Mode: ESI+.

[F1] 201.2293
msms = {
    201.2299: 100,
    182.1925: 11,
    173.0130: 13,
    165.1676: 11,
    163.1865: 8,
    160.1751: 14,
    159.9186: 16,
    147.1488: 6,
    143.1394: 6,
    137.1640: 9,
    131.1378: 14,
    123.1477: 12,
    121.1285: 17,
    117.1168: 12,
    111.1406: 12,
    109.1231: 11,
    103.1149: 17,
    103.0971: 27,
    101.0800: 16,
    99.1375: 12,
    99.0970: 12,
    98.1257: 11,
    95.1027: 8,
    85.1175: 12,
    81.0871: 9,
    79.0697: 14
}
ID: No annotation. tR 6.4 min.

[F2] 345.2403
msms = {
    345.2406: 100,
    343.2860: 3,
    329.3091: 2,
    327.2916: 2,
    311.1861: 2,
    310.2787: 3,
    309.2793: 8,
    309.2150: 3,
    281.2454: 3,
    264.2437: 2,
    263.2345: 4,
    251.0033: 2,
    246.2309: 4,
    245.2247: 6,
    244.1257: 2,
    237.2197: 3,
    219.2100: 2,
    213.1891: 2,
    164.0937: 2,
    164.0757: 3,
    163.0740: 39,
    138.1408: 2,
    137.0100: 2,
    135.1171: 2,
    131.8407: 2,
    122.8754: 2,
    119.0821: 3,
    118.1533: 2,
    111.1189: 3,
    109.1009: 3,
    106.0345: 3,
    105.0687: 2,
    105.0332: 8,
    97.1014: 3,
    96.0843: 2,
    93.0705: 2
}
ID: Best ion formula, uncertain: C20H34NaO3+. tR 7.3 min.
Peak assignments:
93.0705: C7H9+
97.1014: C7H13+
105.0332: C7H5O+
105.0687: C8H9+
109.1009: C8H13+
135.1171: C10H15+
163.0740: C10H11O2+
219.2100: C16H27+
237.2197: C16H29O+
245.2247: C18H29+
345.2406: C20H34NaO3+ (precursor)

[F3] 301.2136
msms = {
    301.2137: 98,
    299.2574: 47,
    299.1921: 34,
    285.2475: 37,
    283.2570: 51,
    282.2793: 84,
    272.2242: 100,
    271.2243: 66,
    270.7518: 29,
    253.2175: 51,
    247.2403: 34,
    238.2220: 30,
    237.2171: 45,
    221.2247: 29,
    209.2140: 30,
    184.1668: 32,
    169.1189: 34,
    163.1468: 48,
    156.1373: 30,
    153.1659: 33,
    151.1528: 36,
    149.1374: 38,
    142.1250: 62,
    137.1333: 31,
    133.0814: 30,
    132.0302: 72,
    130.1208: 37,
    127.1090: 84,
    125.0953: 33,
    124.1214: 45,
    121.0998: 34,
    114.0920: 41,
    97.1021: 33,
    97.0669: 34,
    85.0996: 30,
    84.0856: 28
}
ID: Ion formula C18H30NaO2+; adduct and structure open. This ion alone may not settle the call. tR 7.3 min.

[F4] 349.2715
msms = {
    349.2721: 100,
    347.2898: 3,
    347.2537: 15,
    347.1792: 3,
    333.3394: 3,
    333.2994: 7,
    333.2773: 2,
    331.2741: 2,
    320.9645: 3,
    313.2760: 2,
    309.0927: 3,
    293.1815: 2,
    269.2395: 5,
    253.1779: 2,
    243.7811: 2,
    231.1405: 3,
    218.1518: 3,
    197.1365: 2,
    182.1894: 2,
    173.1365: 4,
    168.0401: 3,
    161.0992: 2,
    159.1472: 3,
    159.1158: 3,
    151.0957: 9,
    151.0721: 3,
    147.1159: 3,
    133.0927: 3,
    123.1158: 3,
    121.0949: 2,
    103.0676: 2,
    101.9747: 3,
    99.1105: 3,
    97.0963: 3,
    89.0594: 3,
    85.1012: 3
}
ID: Fragments with one fitting formula: 159.1158 C12H15+, 147.1159 C11H15+, 123.1158 C9H15+, 89.0594 C4H9O2+, 85.1012 C6H13+. Often a marker: 89.0594 (polyethylene glycol unit); isomers are possible. tR 7.4 min.

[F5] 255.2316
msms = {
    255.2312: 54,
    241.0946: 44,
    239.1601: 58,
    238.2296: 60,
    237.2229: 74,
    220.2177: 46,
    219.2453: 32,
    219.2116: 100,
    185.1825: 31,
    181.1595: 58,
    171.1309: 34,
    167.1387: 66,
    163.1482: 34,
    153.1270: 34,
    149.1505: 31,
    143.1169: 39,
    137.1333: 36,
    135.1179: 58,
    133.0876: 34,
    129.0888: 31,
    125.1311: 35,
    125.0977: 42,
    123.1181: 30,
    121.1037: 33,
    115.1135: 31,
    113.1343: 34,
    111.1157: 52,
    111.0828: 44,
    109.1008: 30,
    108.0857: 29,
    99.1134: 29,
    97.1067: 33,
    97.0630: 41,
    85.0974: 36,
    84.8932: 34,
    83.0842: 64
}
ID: Ion formula C16H31O2+; adduct and structure open. Some main peaks are unassigned, so the spectrum may be mixed. tR 7.5 min.

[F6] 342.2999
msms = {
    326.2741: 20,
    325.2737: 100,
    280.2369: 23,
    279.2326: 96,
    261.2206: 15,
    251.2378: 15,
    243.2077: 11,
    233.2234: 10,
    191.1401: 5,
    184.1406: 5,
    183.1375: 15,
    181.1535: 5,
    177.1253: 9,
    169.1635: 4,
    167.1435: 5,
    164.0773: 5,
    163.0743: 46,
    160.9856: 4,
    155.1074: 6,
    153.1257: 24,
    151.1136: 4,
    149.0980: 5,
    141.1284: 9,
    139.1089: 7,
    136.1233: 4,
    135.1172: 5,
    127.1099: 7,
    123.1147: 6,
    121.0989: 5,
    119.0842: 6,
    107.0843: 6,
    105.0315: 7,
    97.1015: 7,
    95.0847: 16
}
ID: Likely formula C20H36O3 ([M+NH4]+, ion C20H40NO3+). tR 7.6 min.

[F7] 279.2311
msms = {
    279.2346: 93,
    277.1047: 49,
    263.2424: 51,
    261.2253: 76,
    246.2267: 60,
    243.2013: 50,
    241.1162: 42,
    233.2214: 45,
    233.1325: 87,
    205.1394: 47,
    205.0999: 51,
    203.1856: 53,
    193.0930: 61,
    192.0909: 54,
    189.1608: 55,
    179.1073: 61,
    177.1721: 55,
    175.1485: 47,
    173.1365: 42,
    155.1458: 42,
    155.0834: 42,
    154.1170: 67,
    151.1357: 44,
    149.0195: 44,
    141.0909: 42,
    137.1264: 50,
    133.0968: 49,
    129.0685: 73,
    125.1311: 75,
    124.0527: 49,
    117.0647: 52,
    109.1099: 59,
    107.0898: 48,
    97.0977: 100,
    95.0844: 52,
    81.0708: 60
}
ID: Best ion formula, uncertain: C18H31O2+. A better scan would help confirm this. Some main peaks are unassigned, so the spectrum may be mixed. tR 7.7 min.

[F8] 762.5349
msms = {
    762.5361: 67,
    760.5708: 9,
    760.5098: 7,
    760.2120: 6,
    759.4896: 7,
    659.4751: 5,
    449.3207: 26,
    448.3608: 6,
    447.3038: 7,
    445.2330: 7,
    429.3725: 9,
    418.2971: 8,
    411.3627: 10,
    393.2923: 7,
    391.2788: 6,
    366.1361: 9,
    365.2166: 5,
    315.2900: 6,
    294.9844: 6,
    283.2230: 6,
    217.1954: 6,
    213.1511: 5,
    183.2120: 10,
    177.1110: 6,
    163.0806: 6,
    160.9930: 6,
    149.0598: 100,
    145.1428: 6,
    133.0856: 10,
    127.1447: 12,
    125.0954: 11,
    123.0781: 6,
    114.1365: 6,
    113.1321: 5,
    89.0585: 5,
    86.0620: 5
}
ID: Fragments with one fitting formula: 133.0856 C6H13O3+, 113.1321 C8H17+, 89.0585 C4H9O2+. tR 7.9 min.

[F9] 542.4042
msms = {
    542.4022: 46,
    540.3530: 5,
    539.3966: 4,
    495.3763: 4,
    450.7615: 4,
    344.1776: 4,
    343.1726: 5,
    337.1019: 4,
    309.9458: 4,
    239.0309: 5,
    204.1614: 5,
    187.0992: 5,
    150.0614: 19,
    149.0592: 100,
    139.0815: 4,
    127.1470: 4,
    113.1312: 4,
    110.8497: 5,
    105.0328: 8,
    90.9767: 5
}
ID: Best ion formula, uncertain: C30H56NO7+. tR 8.0 min.
Peak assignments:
105.0328: C7H5O+
113.1312: C8H17+
127.1470: C9H19+
149.0592: C9H9O2+
343.1726: C17H27O7+
542.4022: C30H56NO7+ (precursor)

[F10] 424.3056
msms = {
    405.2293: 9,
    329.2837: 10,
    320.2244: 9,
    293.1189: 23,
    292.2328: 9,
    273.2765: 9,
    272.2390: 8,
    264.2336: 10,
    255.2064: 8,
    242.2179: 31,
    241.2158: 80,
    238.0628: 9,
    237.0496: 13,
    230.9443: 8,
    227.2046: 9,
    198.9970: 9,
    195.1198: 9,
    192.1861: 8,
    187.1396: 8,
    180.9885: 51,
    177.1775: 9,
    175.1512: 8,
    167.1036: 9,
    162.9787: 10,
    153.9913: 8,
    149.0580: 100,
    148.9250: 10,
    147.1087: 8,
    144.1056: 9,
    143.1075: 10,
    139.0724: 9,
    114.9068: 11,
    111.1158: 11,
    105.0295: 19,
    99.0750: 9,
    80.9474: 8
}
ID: Best ion formula, uncertain: C24H42NO5+. Some main peaks are unassigned, so the spectrum may be mixed. tR 8.1 min.

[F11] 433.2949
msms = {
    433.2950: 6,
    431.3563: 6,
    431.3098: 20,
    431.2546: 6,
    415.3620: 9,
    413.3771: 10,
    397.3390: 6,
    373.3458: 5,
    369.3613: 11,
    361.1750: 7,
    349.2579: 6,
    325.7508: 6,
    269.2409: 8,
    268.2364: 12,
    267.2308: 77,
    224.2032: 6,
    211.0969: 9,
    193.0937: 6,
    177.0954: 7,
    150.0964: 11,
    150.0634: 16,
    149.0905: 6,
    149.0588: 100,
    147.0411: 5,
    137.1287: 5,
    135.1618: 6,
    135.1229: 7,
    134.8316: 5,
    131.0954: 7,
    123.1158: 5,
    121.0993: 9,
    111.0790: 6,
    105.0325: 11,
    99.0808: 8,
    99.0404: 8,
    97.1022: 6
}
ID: Best ion formula, uncertain: C26H41O5+. tR 8.2 min.
Peak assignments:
99.0808: C6H11O+
105.0325: C7H5O+
111.0790: C7H11O+
123.1158: C9H15+
149.0588: C9H9O2+
211.0969: C11H15O4+
267.2308: C17H31O2+
433.2950: C26H41O5+ (precursor)

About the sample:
Organism: Homo sapiens
Mass spectrometer: maXis
Preparation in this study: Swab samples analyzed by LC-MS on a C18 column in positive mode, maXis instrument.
Sample: material: skin swab, ear; method: C18 column, positive mode, maXis
Project: Surferbiome London
